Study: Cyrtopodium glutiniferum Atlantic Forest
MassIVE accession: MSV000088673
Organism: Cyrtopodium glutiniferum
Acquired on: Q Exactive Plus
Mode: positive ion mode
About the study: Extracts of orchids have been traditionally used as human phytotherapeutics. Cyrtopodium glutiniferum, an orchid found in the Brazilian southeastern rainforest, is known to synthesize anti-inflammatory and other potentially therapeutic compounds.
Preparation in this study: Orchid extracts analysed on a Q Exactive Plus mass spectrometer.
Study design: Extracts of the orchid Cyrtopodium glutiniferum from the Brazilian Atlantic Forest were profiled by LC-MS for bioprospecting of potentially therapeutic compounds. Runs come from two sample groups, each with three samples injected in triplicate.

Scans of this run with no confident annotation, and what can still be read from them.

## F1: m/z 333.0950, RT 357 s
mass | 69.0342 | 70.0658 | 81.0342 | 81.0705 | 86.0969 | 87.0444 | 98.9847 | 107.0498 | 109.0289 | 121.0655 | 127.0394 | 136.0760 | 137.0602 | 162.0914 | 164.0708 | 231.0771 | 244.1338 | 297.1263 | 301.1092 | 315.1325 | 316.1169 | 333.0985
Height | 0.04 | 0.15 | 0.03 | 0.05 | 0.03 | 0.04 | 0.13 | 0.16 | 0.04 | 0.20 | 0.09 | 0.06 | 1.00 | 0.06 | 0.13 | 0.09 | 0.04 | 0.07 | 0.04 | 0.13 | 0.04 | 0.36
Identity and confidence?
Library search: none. No confident formula. Fragments with one fitting formula: 136.0760 C8H10NO+, 127.0394 C6H7O3+, 121.0655 C8H9O+, 107.0498 C7H7O+, 70.0658 C4H8N+.

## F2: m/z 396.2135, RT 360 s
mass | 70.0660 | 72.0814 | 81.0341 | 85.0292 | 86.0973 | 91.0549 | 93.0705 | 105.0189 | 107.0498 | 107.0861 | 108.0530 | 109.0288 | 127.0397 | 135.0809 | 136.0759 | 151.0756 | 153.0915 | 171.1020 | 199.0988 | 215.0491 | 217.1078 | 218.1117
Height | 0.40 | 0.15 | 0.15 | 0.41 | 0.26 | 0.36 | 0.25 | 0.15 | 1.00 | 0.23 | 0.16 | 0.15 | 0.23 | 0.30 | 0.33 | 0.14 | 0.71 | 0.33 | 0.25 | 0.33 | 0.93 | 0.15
ann | C4H8N+ | C4H10N+ | C5H5O+ | C4H5O2+ | C5H12N+ | C7H7+ | C7H9+ | C3H5O4+ | C7H7O+ | C8H11+ | - | C6H5O2+ | C6H7O3+ | C9H11O+ | C8H10NO+ | C9H11O2+ | C9H13O2+ | C9H15O3+ | - | - | C10H17O5+ | -
Annotation?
Best ion formula, uncertain: C19H30N3O6+. Another ion of the same compound would help confirm this. Confidence 0.60.

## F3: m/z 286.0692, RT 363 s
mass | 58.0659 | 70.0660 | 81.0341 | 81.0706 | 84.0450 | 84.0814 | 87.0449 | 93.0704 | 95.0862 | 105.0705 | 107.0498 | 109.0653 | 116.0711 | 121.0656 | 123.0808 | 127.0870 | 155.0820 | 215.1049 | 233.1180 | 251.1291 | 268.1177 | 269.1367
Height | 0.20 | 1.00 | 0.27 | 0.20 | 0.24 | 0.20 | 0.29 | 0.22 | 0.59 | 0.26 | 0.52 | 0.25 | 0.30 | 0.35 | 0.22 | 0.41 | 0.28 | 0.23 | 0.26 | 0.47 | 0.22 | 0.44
ann | C3H8N+ | C4H8N+ | C5H5O+ | C6H9+ | C4H6NO+ | C5H10N+ | C4H7O2+ | C7H9+ | C7H11+ | C8H9+ | C7H7O+ | C7H9O+ | C5H10NO2+ | C8H9O+ | C8H11O+ | - | - | - | - | - | - | -
Which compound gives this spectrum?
Best ion formula, uncertain: C13H13NNaO5+. Another ion of the same compound would help confirm this. Confidence 0.65.

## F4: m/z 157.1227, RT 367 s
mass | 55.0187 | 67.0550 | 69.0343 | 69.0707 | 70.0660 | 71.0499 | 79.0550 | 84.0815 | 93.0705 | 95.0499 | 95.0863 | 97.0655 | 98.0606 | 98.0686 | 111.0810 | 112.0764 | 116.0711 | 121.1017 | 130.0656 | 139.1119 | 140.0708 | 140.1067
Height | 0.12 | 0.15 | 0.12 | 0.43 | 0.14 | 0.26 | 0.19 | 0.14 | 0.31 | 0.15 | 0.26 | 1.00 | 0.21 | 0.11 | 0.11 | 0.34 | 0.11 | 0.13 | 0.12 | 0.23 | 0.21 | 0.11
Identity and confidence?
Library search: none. No confident formula. Precursor loses H2O to 139.1119, 2 H2O to 121.1017, C2H6O to 111.0810. Fragments with one fitting formula: 112.0764 C6H10NO+, 111.0810 C7H11O+, 98.0606 C5H8NO+, 97.0655 C6H9O+, 95.0863 C7H11+, 84.0815 C5H10N+, 71.0499 C4H7O+, 69.0707 C5H9+, 67.0550 C5H7+.

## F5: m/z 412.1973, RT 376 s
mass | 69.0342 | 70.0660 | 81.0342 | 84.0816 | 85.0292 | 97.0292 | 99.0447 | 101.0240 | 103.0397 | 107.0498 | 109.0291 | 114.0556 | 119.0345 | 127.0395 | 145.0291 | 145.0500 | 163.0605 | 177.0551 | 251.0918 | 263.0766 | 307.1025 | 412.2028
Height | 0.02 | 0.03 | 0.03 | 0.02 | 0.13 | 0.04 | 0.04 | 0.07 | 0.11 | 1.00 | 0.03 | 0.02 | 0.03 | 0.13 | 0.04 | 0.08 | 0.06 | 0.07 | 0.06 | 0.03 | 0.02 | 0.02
ann | - | - | - | - | C4H5O2+ | C5H5O2+ | C5H7O2+ | C4H5O3+ | C4H7O3+ | C7H7O+ | - | - | - | C6H7O3+ | C9H5O2+ | C6H9O4+ | C6H11O5+ | C10H9O3+ | C13H15O5+ | - | - | precursor
What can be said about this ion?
C20H30NO8+; most likely C20H26O8 as [M+NH4]+. No structure assigned. Confidence 0.82.

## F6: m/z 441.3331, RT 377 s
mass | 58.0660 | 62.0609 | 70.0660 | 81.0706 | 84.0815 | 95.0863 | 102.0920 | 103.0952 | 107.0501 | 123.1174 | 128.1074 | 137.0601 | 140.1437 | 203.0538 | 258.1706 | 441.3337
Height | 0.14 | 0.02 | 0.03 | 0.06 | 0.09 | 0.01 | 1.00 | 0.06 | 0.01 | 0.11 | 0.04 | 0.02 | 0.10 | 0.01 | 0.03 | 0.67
ann | C3H8N+ | - | - | C6H9+ | C5H10N+ | - | C5H12NO+ | - | - | C9H15+ | - | - | C9H18N+ | - | - | precursor
What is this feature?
C24H45N2O5+; most likely C24H44N2O5 as [M+H]+. No structure assigned. Likely class: Piperidines. Confidence 0.89.
Ranked candidates for C24H44N2O5 [M+H]+: CC1(C)CC(OC(=O)CCC(=O)OC2CC(C)(C)N(CCO)C(C)(C)C2)CC(C)(C)N1 (in silico): 0.16; none of these: 0.84

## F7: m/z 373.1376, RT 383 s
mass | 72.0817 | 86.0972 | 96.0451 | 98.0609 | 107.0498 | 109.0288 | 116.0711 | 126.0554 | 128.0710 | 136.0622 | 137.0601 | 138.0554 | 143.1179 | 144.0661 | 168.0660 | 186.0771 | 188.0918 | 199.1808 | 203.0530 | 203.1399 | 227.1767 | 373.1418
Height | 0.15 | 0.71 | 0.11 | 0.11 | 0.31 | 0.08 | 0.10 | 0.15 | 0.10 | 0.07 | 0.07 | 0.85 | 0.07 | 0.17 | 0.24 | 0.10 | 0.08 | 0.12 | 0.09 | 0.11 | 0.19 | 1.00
ann | C4H10N+ | C5H12N+ | C5H6NO+ | C5H8NO+ | C7H7O+ | C6H5O2+ | C5H10NO2+ | C6H8NO2+ | C6H10NO2+ | - | C8H9O2+ | C7H8NO2+ | C7H15N2O+ | C6H10NO3+ | C8H10NO3+ | C8H12NO4+ | C8H14NO4+ | - | C6H12NaO6+ | C9H19N2O3+ | - | precursor
Identity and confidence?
Best ion formula, uncertain: C17H22N2NaO6+. Another ion of the same compound would help confirm this. Confidence 0.54.

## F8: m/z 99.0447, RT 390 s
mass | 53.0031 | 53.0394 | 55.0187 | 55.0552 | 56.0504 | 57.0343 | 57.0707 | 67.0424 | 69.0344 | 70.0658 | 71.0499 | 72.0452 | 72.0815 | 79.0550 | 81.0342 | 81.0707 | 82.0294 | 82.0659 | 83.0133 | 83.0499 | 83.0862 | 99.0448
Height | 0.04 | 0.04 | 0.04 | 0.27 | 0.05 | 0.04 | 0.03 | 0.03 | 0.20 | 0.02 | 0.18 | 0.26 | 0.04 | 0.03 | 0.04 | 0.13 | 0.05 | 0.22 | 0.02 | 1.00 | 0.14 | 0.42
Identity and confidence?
C5H7O2+; most likely C5H6O2 as [M+H]+. No structure assigned.

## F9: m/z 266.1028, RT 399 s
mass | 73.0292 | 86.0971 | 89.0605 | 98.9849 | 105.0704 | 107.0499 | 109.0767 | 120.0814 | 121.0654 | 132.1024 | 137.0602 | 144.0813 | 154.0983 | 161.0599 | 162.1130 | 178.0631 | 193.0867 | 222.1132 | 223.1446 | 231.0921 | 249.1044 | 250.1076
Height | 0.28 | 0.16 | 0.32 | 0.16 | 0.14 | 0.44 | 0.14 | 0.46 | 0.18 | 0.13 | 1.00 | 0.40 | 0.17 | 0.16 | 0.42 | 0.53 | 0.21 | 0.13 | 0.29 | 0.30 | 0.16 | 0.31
ann | C3H5O2+ | C5H12N+ | C4H9O2+ | - | C8H9+ | C7H7O+ | - | C8H10N+ | C8H9O+ | - | C8H9O2+ | C10H10N+ | - | C10H9O2+ | - | C10H10O3+• | C11H13O3+ loss of C2H3NO2 | C12H16NO3+ loss of CO2 | - | - | - | -
Annotation?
C13H16NO5+; most likely C13H15NO5 as [M+H]+. No structure assigned. Confidence 0.80.

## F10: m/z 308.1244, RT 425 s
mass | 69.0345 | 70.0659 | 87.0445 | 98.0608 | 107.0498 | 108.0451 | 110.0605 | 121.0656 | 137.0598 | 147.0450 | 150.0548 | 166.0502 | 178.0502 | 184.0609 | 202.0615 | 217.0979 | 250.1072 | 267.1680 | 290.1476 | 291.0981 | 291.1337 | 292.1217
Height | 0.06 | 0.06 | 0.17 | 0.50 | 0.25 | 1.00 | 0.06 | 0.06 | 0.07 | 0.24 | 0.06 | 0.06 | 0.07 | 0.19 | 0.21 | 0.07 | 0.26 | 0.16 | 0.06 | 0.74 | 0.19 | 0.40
ann | C4H5O+ | C4H8N+ | C4H7O2+ | C5H8NO+ | C7H7O+ | C6H6NO+ | C6H8NO+ | C8H9O+ | C8H9O2+ | C9H7O2+ | C8H8NO2+ | C8H8NO3+ | C9H8NO3+ | C8H10NO4+ | C10H8N3O2+ | C12H13N2O2+ loss of C2H5NO3 | - | - | - | C14H15N2O5+ loss of NH3 | - | -
What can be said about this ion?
Best ion formula, uncertain: C14H18N3O5+. Confidence 0.60.

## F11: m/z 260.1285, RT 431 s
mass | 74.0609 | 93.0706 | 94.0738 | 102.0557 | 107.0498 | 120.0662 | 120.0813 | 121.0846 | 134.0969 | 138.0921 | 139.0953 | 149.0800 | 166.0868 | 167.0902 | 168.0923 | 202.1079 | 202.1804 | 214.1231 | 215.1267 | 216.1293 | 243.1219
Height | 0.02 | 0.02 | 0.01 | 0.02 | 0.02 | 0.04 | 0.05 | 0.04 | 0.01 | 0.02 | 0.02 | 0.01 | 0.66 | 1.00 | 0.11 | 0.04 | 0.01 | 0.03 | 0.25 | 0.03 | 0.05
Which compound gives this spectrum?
Best ion formula, uncertain: C15H18NO3+. Another ion of the same compound would help confirm this. Much of the strong signal is not assigned to this ion.

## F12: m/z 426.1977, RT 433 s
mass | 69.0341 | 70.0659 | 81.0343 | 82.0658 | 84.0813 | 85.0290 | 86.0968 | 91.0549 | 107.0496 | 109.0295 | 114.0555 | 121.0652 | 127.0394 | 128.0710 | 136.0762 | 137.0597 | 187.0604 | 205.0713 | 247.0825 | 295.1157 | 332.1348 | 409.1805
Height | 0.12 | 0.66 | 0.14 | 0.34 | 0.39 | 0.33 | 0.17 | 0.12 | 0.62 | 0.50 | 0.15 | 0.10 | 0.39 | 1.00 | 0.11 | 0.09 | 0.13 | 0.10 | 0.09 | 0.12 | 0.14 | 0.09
ann | C4H5O+ | - | C5H5O+ | - | - | C4H5O2+ | - | C7H7+ | C7H7O+ | C6H5O2+ | - | C8H9O+ | C6H7O3+ | - | - | C8H9O2+ | C8H11O5+ | C8H13O6+ | C10H15O7+ | - | C14H22NO8+ loss of C3H10O3 | -
What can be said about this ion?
Best ion formula, uncertain: C17H32NO11+. Confidence 0.60.

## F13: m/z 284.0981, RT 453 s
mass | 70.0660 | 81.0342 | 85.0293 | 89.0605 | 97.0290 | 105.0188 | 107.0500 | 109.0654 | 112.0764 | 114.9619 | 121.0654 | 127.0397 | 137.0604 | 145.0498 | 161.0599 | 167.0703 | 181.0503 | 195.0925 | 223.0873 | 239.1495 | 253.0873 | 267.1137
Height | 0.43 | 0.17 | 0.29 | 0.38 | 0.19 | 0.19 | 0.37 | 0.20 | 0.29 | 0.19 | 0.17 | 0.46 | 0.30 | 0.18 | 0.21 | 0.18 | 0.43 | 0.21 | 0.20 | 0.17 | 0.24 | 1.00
ann | - | C5H5O+ | C4H5O2+ | C4H9O2+ | C5H5O2+ | C3H5O4+ | C7H7O+ | C7H9O+ | - | - | C8H9O+ | C6H7O3+ | C8H9O2+ | C6H9O4+ | - | - | - | - | - | - | - | -
Best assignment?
The ion is C9H18NO9+. This scan alone may not settle the call. Confidence 0.95.

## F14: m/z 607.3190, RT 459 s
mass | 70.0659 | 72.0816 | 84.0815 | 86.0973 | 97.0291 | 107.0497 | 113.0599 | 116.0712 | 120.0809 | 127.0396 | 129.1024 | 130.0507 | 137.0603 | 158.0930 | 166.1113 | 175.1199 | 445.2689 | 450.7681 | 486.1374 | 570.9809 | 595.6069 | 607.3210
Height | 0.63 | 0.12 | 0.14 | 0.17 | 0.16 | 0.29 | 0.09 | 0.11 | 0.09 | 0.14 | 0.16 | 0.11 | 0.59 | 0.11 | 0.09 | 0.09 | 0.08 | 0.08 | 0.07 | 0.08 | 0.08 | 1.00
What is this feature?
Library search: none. No confident formula. Fragments with one fitting formula: 158.0930 C6H12N3O2+, 137.0603 C8H9O2+, 130.0507 C5H8NO3+, 129.1024 C6H13N2O+, 127.0396 C6H7O3+, 116.0712 C5H10NO2+, 113.0599 C6H9O2+, 107.0497 C7H7O+, 97.0291 C5H5O2+, 86.0973 C5H12N+, 84.0815 C5H10N+, 72.0816 C4H10N+, 70.0659 C4H8N+.

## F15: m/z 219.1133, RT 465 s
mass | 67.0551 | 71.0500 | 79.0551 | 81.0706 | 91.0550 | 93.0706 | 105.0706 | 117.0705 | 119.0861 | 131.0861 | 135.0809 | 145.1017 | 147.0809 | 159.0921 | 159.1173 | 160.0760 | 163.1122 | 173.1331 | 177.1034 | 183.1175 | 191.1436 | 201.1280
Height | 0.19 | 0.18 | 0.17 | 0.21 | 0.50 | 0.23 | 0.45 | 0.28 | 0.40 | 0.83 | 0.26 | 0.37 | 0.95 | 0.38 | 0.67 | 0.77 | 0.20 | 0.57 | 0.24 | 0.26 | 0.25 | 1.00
ann | C5H7+ | C4H7O+ | C6H7+ | C6H9+ | C7H7+ | C7H9+ | C8H9+ | C9H9+ | C9H11+ | C10H11+ loss of C2H4N2O2 | C9H11O+ loss of C3H4N2O | C11H13+ loss of CH2N2O2 | C10H11O+ loss of C2H4N2O | C10H11N2+ loss of C2H4O2 | - | C10H10NO+ loss of C2H5NO | C11H15O+ loss of CN2O | - | C10H13N2O+ loss of C2H2O | - | - | -
What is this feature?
Best ion formula, uncertain: C12H15N2O2+. Confidence 0.59.
